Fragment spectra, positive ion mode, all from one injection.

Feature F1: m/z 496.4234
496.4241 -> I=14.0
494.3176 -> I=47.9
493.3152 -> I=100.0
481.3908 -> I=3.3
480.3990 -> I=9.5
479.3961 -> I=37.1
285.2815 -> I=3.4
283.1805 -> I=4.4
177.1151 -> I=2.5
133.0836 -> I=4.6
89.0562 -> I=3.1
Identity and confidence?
C26H58NO7+; most likely C26H54O7 as [M+NH4]+. No structure assigned. Much of the strong signal is not assigned to this ion. RT = 9.6 min

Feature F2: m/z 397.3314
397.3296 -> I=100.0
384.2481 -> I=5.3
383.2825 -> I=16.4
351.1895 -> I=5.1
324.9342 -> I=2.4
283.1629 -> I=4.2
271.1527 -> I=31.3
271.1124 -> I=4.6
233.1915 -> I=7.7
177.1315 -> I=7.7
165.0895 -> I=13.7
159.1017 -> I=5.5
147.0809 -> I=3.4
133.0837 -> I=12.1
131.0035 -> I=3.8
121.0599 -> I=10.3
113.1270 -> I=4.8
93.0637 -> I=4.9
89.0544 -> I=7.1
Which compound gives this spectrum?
Ion formula C22H46NaO4+; adduct and structure open. This ion alone may not settle the call. RT = 10.8 min

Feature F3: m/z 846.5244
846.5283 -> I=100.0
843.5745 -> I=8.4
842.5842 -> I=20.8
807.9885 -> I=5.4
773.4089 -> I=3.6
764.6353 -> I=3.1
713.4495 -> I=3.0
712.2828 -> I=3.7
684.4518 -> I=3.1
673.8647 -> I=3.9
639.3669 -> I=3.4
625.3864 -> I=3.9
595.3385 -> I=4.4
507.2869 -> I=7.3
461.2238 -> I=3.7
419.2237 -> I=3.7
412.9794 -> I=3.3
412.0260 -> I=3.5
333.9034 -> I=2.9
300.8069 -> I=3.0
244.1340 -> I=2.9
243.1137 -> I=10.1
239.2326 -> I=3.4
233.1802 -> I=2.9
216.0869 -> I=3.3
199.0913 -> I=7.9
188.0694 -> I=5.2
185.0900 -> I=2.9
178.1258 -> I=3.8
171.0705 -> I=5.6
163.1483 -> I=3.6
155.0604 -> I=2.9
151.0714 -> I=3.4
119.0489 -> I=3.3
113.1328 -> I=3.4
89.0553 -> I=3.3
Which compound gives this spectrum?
By mass alone: 163.1483 C12H19+, 113.1328 C8H17+. RT = 11.8 min

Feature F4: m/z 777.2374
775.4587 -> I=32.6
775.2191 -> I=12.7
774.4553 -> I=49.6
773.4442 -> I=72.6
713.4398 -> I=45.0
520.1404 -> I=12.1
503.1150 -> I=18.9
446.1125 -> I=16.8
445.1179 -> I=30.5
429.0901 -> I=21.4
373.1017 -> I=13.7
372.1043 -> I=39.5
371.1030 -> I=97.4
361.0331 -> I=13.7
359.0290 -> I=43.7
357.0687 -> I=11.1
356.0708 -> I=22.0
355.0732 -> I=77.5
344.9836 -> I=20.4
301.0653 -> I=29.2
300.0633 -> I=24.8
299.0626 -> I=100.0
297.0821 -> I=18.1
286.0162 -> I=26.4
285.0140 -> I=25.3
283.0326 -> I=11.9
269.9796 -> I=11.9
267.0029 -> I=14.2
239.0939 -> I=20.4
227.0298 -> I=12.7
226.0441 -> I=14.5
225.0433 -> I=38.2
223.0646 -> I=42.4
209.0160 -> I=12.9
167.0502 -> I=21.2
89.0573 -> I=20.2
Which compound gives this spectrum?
Reads as siloxane background ion. This scan alone may not settle the call. Confidence 0.93. RT = 12.7 min

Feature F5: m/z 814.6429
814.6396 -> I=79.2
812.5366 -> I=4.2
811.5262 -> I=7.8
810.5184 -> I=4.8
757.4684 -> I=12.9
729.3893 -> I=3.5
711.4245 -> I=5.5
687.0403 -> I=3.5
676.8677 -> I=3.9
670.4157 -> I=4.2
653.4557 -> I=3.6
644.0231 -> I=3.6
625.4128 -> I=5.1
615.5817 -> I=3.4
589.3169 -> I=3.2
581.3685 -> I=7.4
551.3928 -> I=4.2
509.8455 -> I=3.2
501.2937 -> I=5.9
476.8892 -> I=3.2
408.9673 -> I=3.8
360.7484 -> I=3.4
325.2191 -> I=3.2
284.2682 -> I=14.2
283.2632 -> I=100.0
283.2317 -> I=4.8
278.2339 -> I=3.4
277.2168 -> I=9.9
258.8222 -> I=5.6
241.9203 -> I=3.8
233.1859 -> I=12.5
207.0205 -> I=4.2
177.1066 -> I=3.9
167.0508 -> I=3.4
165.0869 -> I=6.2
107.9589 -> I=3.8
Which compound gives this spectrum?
C46H88NO10+; most likely C46H84O10 as [M+NH4]+. No structure assigned. This scan alone may not settle the call. Confidence 0.92. RT = 13.6 min.
Candidates for C46H84O10 [M+NH4]+, with the chance of each: CCCCCCCCCCCCCCCC(=O)OCCOCCOCCOCCOCCOCCOCCOCCOc1ccc(CCCCCCCC)cc1: 40%; something else: 60%
Peaks: 277.2168: C18H29O2+; 283.2632: C18H35O2+; 814.6396: C46H88NO10+ precursor

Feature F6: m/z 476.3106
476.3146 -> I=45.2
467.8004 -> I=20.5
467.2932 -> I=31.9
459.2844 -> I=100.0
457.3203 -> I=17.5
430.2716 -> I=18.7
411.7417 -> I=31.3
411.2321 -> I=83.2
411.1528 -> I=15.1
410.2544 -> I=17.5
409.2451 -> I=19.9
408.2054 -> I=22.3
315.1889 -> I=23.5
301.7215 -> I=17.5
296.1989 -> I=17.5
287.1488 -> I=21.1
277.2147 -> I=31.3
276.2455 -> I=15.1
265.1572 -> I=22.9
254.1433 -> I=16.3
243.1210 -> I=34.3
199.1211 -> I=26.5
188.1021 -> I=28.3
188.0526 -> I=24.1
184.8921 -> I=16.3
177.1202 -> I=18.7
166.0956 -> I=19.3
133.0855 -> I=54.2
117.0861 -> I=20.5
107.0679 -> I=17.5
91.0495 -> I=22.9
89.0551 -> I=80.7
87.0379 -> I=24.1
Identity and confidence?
Tentative composition C26H42N3O5+. Confidence 0.59. RT = 14.2 min.
Peaks: 91.0495: C2H7N2O2+; 166.0956: C8H12N3O+; 188.1021: C7H14N3O3+; 199.1211: C13H15N2+; 243.1210: C12H19O5+; 277.2147: C18H29O2+; 296.1989: C20H26NO+; 315.1889: C15H27N2O5+; 409.2451: C25H33N2O3+; 430.2716: C24H36N3O4+; 459.2844: C26H39N2O5+; 476.3146: C26H42N3O5+ precursor

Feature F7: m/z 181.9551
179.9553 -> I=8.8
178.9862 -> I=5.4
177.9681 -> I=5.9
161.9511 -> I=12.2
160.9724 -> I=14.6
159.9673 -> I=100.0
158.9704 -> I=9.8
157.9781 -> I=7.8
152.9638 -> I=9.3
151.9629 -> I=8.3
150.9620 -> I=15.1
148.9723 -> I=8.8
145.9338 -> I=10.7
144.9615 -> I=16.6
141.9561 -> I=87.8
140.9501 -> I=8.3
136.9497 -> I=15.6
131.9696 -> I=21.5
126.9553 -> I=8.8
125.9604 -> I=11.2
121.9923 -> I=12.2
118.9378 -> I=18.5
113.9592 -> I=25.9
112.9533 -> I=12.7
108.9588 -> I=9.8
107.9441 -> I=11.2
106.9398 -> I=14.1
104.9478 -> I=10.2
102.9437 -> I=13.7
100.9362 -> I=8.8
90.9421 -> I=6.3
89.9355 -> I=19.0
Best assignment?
Reads as inorganic or metal-containing ion. This scan alone may not settle the call. Confidence 0.76. RT = 15.0 min

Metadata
Sample origin: Citrus sinensis
MS platform: maXis 4G
Study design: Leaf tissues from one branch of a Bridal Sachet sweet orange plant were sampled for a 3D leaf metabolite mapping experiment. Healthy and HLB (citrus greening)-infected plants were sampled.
Extract: ethanol (100%)
Material: leaf
Study: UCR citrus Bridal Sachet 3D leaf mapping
Keywords: citrus, orange, HLB, greening, leaf
